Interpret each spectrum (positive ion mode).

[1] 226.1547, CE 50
55.9728 205
70.0652 864 C4H8N+ loss of C7H12N2O2
125.0707 529 C6H9N2O+ loss of C5H11NO
134.8331 211
166.9996 251
209.1291 999 C11H17N2O2+ loss of NH3
Annotation: C11H20N3O2+; most likely C11H19N3O2 as [M+H]+. No structure assigned. Class: Carboxylic acids and derivatives. RT 19.2 min.
Possible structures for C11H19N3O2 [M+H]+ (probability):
- NCCCCC1NC(=O)C2CCCN2C1=O: 0.30
- none of these: 0.70

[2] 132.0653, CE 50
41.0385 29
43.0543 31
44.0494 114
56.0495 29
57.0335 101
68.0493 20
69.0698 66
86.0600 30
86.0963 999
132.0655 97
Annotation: Composition C5H10NO3+; not identified further. Some main peaks are unassigned, so the spectrum may be mixed. The spectrum may be mixed. RT 19.2 min.

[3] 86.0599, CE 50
41.0385 296 C3H5+ loss of CH3NO
42.0337 66 C2H4N+ loss of C2H4O
43.0541 281 C3H7+ loss of HNCO
44.0494 999 C2H6N+ loss of C2H2O
57.0574 54
69.0698 355
86.0600 197 C4H8NO+ (precursor)
Annotation: C4H8NO+; most likely C4H7NO as [M+H]+. No structure assigned. The spectrum may be mixed. RT 19.2 min.
Possible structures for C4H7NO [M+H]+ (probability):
- pyrrolidin-3-one, O=C1CCNC1: 0.10
- 2-methylazetidin-3-one, CC1NCC1=O: 0.03
- none of these: 0.87

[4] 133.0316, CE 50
44.9792 244 CHS+ loss of C4H8O2
58.9951 128 C2H3S+ loss of C3H6O2
61.0106 828 C2H5S+ loss of C3H4O2
87.0262 999 C4H7S+ loss of CH2O2
87.0997 358
133.0317 333 C5H9O2S+ (precursor)
Annotation: C5H9O2S+; most likely C5H8O2S as [M+H]+. No structure assigned. The spectrum may be mixed. RT 19.2 min.
Possible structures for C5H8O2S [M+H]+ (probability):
- 3-methylsulfanyloxolan-2-one, CSC1CCOC1=O: 0.19
- none of these: 0.81

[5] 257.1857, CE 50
70.0653 386 C4H8N+ loss of C9H17NO3
98.0601 382 C5H8NO+ loss of C8H17NO2
98.0965 999 C6H12N+ loss of C7H13NO3
141.0891 171
Annotation: Ion formula probably C13H25N2O3+. The spectrum may be mixed. RT 19.2 min.

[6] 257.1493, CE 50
57.0095 222
65.0946 194
70.0649 483 C4H8N+ loss of C8H13NO4
98.0601 265 C5H8NO+ loss of C7H13NO3
98.0965 999 C6H12N+ loss of C6H9NO4
177.8774 218
Annotation: C12H21N2O4+; most likely C12H20N2O4 as [M+H]+. No structure assigned. Class: Carboxylic acids and derivatives. RT 19.2 min.
Possible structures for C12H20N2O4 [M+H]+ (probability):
- CCC(C)C(NC(=O)CN1CCCC1=O)C(=O)O: 0.10
- CC(C)CC(NC(=O)C1CCCN1C=O)C(=O)O (in silico): 0.06
- CCC(C)C(NC(=O)C1CCCN1C=O)C(=O)O (in silico): 0.05
- CC(C)CC(NC(=O)CN1CCCC1=O)C(=O)O: 0.03
- none of these: 0.76

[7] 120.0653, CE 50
56.0494 666 C3H6N+ loss of CH2O2 + H2O
74.0600 770 C3H8NO+ loss of CH2O2
77.0380 68
91.0540 89
93.0699 175
102.0547 98 C4H8NO2+ loss of H2O
103.0541 999
Annotation: Composition C4H10NO3+; not identified further. Class: Carboxylic acids and derivatives. RT 19.2 min.

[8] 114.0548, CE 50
44.0494 999 C2H6N+ loss of C3H2O2
46.9165 330
68.0493 690 C4H6N+ loss of CH2O2
114.0554 474 C5H8NO2+ (precursor)
Annotation: C5H8NO2+; most likely C5H7NO2 as [M+H]+. No structure assigned. Class: Carboxylic acids and derivatives. The spectrum may be mixed. RT 19.2 min.
Possible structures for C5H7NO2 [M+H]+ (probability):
- 1-Pyrroline-5-carboxylic acid, O=C(O)C1CCC=N1: 0.27
- 2,5-Dihydro-1H-pyrrole-2-carboxylic acid, O=C(O)C1C=CCN1: 0.03
- none of these: 0.70

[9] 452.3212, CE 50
51.0703 411
57.0698 623 C4H9+
89.0594 999 C4H9O2+
111.0446 412 C6H7O2+
139.9078 399
152.1487 441
155.0699 993 C8H11O3+
Annotation: Likely Bis[2-(2-butoxyethoxy)ethyl] hexandioate, CCCCOCCOCCOC(=O)CCCCC(=O)OCCOCCOCCCC or a close isomer (C22H42O8, [M+NH4]+). RT 19.2 min.
Possible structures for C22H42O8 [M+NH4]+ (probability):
- Bis[2-(2-butoxyethoxy)ethyl] hexandioate, CCCCOCCOCCOC(=O)CCCCC(=O)OCCOCCOCCCC: 0.49
- bis[2-[2-(2-methylpropoxy)ethoxy]ethyl] hexanedioate, CC(C)COCCOCCOC(=O)CCCCC(=O)OCCOCCOCC(C)C: 0.04
- none of these: 0.47

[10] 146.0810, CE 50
44.0493 615 C2H6N+ loss of C4H6O3
57.0051 575
57.0335 761 C3H5O+ loss of C3H7NO2
100.0215 770
100.0763 679 C5H10NO+ loss of CH2O2
146.0804 999 C6H12NO3+ (precursor)
Annotation: C6H12NO3+; most likely C6H11NO3 as [M+H]+. No structure assigned. Class: Carboxylic acids and derivatives. RT 19.2 min.
Possible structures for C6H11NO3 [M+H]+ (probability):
- N-(2-Carboxymethyl)-morpholine, O=C(O)CN1CCOCC1: 0.10
- N-(2-hydroxy-3-oxopentyl)formamide, CCC(=O)C(O)CNC=O: 0.03
- none of these: 0.87

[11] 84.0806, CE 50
56.0493 281 C3H6N+ loss of C2H4
77.8984 45
84.0806 999 C5H10N+ (precursor)
Annotation: C5H10N+; most likely C5H9N as [M+H]+. No structure assigned. This scan alone may not settle the call. RT 19.2 min.
Possible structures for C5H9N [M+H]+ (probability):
- Pentanenitrile, CCCCC#N: 0.13
- none of these: 0.87

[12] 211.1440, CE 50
50.0202 347
70.0651 999 C4H8N+ loss of C7H11NO2
86.0961 398 C5H12N+ loss of C6H7NO2
98.0602 955 C5H8NO+ loss of C6H11NO
126.0555 345 C6H8NO2+ loss of C5H11N
211.1447 602 C11H19N2O2+ (precursor)
Annotation: C11H19N2O2+; most likely C11H18N2O2 as [M+H]+. No structure assigned. Class: Carboxylic acids and derivatives. RT 19.2 min.
Possible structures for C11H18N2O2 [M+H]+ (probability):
- Cyclo(proline-leucine), CC(C)CC1NC(=O)C2CCCN2C1=O: 0.30
- none of these: 0.70

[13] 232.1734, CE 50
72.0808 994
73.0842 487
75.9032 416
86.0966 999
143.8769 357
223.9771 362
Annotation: [M+H]+ of C11H22N2O3; a weak lead is ValylIsoleucine, CCC(C)C(NC(=O)C(N)C(C)C)C(=O)O or something close to it. Class: Carboxylic acids and derivatives. The selected precursor is its M+1 isotope peak. RT 19.2 min.

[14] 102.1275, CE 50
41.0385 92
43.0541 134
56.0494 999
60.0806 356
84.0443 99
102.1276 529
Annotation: Composition C6H16N+; not identified further. RT 19.2 min.

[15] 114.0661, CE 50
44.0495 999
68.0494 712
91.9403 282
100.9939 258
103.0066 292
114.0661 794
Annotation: C4H8N3O+; most likely C4H7N3O as [M+H]+. No structure assigned. The spectrum may be mixed. RT 19.2 min.

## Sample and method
MS platform: Thermo Orbitrap Exploris 240
Sample: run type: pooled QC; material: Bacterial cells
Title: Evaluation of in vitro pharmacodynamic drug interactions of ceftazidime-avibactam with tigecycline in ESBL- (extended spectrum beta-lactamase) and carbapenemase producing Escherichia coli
